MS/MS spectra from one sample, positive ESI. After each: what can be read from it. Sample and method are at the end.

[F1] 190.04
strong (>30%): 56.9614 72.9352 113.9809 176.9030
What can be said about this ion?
Likely inorganic or metal-containing ion. This scan alone may not settle the call. Eluted at 2.3 min.

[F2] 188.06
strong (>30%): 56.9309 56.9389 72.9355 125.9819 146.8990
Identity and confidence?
Likely inorganic or metal-containing ion. This scan alone may not settle the call. Eluted at 2.3 min.

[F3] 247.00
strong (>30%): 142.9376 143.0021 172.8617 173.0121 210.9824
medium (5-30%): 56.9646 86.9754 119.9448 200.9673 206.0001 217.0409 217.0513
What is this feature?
Likely inorganic or metal-containing ion. This scan alone may not settle the call. Eluted at 2.3 min.

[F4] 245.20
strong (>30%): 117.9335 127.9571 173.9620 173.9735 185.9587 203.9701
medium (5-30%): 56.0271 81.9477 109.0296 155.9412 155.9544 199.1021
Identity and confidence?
Likely inorganic or metal-containing ion. Eluted at 2.3 min.

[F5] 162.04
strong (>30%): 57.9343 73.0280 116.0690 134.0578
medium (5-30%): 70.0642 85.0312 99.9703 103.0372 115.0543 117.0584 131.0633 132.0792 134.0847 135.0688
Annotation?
Small ions: 73.0280 C3H5O2+. Formula: undetermined. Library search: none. Eluted at 2.3 min.

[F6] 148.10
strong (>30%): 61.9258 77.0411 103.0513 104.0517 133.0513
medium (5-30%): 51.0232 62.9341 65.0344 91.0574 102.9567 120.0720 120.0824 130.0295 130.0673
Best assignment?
Likely inorganic or metal-containing ion. This scan alone may not settle the call. Eluted at 2.3 min.

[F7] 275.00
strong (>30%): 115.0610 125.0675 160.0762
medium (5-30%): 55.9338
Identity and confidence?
Likely inorganic or metal-containing ion. This scan alone may not settle the call. Eluted at 2.3 min.

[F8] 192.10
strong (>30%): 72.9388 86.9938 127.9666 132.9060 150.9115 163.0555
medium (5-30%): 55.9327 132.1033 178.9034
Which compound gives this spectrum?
Likely inorganic or metal-containing ion. This scan alone may not settle the call. Eluted at 2.3 min.

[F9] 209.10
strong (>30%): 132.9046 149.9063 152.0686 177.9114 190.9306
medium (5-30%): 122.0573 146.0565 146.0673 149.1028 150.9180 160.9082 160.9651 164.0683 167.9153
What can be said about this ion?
Likely inorganic or metal-containing ion. Eluted at 2.3 min.

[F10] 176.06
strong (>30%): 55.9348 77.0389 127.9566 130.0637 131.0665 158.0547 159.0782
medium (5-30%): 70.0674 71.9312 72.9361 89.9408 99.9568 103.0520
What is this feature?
Likely inorganic or metal-containing ion. This scan alone may not settle the call. Eluted at 2.3 min.

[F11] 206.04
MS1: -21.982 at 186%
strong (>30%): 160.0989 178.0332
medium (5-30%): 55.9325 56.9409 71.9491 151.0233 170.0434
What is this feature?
Likely inorganic or metal-containing ion. This scan alone may not settle the call. Eluted at 2.3 min.

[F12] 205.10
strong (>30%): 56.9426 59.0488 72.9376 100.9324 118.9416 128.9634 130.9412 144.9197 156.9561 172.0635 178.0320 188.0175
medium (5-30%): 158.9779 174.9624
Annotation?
Likely inorganic or metal-containing ion. This scan alone may not settle the call. Eluted at 2.3 min.

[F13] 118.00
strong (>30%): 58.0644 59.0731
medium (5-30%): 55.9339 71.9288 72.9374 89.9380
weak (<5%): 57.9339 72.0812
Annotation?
Likely inorganic or metal-containing ion. This scan alone may not settle the call. Eluted at 2.3 min.

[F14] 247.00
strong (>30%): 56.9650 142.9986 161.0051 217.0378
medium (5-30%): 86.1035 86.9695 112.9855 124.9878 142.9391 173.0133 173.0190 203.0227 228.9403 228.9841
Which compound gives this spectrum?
Likely inorganic or metal-containing ion. This scan alone may not settle the call. Eluted at 2.3 min.

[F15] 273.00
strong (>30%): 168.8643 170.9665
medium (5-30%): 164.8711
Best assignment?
Likely inorganic or metal-containing ion. This scan alone may not settle the call. Eluted at 2.3 min.

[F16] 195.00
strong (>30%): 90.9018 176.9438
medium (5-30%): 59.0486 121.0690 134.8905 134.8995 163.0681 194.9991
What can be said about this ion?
Likely inorganic or metal-containing ion. Eluted at 2.3 min.

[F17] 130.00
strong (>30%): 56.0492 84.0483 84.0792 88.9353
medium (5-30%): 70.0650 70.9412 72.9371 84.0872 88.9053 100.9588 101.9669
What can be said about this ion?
Likely inorganic or metal-containing ion. This scan alone may not settle the call. Eluted at 2.3 min.

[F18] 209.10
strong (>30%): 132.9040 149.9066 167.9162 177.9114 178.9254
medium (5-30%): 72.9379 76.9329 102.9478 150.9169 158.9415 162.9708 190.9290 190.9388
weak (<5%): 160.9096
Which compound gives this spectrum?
Likely inorganic or metal-containing ion. Eluted at 2.3 min.

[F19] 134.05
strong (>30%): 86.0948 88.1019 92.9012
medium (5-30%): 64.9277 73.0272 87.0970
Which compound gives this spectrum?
Likely inorganic or metal-containing ion. This scan alone may not settle the call. Eluted at 2.3 min.

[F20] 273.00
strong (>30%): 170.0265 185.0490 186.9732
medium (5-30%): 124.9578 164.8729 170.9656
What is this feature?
Likely inorganic or metal-containing ion. This scan alone may not settle the call. Eluted at 2.3 min.

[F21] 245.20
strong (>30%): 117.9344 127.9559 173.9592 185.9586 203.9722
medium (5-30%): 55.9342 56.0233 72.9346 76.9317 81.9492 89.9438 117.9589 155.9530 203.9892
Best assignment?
Likely inorganic or metal-containing ion. Eluted at 2.3 min.

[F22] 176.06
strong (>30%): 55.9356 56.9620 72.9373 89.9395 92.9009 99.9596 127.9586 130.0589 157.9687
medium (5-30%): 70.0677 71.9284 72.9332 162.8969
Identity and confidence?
Likely inorganic or metal-containing ion. This scan alone may not settle the call. Eluted at 2.3 min.

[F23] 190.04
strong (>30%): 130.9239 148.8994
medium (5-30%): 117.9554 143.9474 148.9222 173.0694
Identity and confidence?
Likely inorganic or metal-containing ion. This scan alone may not settle the call. Eluted at 2.3 min.

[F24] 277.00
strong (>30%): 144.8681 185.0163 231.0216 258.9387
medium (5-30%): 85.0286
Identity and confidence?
Likely inorganic or metal-containing ion. This scan alone may not settle the call. Eluted at 2.3 min.

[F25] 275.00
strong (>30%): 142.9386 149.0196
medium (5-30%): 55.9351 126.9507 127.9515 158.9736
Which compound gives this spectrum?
Likely inorganic or metal-containing ion. This scan alone may not settle the call. Eluted at 2.3 min.

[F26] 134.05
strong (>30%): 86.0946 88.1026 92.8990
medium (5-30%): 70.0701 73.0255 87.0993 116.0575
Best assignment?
Likely inorganic or metal-containing ion. This scan alone may not settle the call. Eluted at 2.3 min.

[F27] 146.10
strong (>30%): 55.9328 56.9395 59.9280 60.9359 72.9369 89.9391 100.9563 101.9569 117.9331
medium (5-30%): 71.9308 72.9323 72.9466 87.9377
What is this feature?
Likely inorganic or metal-containing ion. Eluted at 2.3 min.

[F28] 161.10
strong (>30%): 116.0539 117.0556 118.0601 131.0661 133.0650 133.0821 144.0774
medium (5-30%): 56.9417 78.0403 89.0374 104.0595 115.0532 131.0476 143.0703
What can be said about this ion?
Likely inorganic or metal-containing ion. This scan alone may not settle the call. Eluted at 2.3 min.

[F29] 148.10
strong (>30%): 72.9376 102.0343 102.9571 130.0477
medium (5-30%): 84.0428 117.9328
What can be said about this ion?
Likely inorganic or metal-containing ion. This scan alone may not settle the call. Eluted at 2.3 min.

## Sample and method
Organism: Mus musculus
MS platform: ABI Sciex 5600 TripleTOF
This injection: genotype: Ahr knockout (Ahr-/-); treatment: none (chow diet); material: serum; chromatography: Reversed phase; ACQUITY UPLC BEH C18 (100 x 2.1mm,1.7um)
Dataset: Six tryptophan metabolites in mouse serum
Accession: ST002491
